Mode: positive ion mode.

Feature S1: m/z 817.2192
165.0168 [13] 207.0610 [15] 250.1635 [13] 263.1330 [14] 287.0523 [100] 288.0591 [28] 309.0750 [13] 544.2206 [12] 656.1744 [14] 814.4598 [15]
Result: Tentative composition C38H41O20+. A better scan would help confirm this. Retention 3.6 min.

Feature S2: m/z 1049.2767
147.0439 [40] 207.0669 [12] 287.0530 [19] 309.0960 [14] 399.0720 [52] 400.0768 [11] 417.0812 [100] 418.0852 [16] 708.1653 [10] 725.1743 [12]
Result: Tentative composition C47H53O27+. Retention 3.7 min.
Peaks: 147.0439: C9H7O2+; 309.0960: C15H17O7+; 399.0720: C20H15O9+; 417.0812: C20H17O10+; 725.1743: C35H33O17+

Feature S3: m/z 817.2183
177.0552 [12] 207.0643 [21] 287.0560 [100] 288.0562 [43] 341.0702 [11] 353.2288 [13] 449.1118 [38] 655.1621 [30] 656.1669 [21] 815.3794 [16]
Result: Tentative composition C38H41O20+. A better scan would help confirm this. Retention 3.7 min.

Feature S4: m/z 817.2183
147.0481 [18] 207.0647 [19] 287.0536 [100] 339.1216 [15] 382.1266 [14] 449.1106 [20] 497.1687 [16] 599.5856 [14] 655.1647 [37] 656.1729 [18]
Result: The ion is C38H41O20+. Retention 3.8 min.

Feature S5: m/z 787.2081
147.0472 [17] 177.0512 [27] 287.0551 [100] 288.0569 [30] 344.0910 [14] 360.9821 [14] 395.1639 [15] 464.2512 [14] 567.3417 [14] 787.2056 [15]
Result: Tentative composition C37H39O19+. This ion alone may not settle the call. Retention 3.8 min.

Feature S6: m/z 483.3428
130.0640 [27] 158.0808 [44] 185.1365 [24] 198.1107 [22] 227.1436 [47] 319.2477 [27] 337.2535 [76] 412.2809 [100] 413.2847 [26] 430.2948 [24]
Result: Likely glycocholic acid, CC(CCC(=O)NCC(=O)O)C1CCC2C3C(O)CC4CC(O)CCC4(C)C3CC(O)C12C or a close isomer (C26H43NO6, [M+NH4]+). Retention 4.8 min.

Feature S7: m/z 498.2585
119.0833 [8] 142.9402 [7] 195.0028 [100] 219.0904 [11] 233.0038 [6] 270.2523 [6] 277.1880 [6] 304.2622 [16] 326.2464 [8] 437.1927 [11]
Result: Tentative composition C23H42NNaO7P+. Class: Glycerophospholipids. Retention 6.1 min.
Peaks: 195.0028: C3H9NaO6P+; 304.2622: C18H35NNaO+
Candidates for C23H42NO7P [M+Na]+, with the chance of each: GP-NAE 18:3, CCCCCC=CCC=CCC=CCCCCC(=O)NCCOP(=O)(O)OCC(O)CO 0.29; other 0.71

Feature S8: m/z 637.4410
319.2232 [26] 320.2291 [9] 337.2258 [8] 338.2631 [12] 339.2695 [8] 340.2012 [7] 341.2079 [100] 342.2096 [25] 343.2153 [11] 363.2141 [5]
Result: Tentative composition C35H61N2O8+. Retention 6.9 min.
Peaks: 319.2232: C15H31N2O5+; 339.2695: C24H35O+; 341.2079: C17H29N2O5+; 363.2141: C16H31N2O7+

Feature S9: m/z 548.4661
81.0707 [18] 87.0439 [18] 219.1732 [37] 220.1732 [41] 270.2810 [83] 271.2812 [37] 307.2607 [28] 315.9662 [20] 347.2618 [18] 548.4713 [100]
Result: Low-mass fragments fit 87.0439 C4H7O2+, 81.0707 C6H9+. Retention 8.1 min.

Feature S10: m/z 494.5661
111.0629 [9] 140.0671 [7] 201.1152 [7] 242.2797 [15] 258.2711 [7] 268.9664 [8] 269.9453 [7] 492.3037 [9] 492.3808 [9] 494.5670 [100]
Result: Tentative composition C34H72N+. A better scan would help confirm this. Retention 8.4 min.

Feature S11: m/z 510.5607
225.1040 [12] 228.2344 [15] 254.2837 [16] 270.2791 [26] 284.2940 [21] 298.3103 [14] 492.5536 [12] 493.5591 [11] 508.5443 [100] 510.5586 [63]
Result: Tentative composition C34H72NO+. Retention 8.6 min.

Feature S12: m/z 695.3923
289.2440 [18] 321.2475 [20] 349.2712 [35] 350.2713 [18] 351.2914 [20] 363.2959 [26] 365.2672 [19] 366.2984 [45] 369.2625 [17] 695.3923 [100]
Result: Tentative composition C39H60KO8+. This ion alone may not settle the call. Retention 8.6 min.

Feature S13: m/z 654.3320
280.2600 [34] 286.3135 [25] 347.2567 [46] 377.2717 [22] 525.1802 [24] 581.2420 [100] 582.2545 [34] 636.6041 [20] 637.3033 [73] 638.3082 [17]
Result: Tentative composition C33H54NO8P2+. The call may need more than this one scan. Retention 8.8 min.
Peaks: 377.2717: C26H35NO+•; 525.1802: C25H35O8P2+; 581.2420: C29H43O8P2+; 582.2545: C29H44O8P2+•; 637.3033: C33H51O8P2+

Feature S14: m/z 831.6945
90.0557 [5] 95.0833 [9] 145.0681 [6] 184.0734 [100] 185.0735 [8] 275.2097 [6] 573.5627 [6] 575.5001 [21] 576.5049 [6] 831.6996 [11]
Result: Tentative composition C47H96N2O7P+. Retention 9.4 min.
Peaks: 90.0557: C3H8NO2+; 184.0734: C5H15NO4P+; 573.5627: C39H73O2+; 831.6996: precursor

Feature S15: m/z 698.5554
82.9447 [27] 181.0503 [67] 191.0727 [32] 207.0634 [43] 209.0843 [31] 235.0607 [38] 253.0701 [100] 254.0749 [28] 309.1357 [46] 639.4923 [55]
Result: Tentative composition C40H76NO8+. This ion alone may not settle the call. Retention 11.2 min.

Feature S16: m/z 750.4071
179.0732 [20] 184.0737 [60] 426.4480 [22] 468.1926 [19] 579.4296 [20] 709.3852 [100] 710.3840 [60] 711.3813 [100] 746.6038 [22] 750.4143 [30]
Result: Not annotated. Retention 11.5 min.

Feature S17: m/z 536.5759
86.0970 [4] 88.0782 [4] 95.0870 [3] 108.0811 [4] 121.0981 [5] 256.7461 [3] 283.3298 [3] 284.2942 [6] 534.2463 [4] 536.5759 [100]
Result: Tentative composition C36H74NO+. A better scan would help confirm this. Retention 13.0 min.

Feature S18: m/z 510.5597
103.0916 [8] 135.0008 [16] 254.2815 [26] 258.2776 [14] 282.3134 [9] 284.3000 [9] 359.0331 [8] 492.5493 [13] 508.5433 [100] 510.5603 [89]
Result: Tentative composition C34H72NO+. A better scan would help confirm this. Retention 13.2 min.

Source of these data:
Organism listed for the study: Homo sapiens
Acquired on: maXis
Food sample: FF12
Material: fermented food
Project: CF Sputum vs. Food
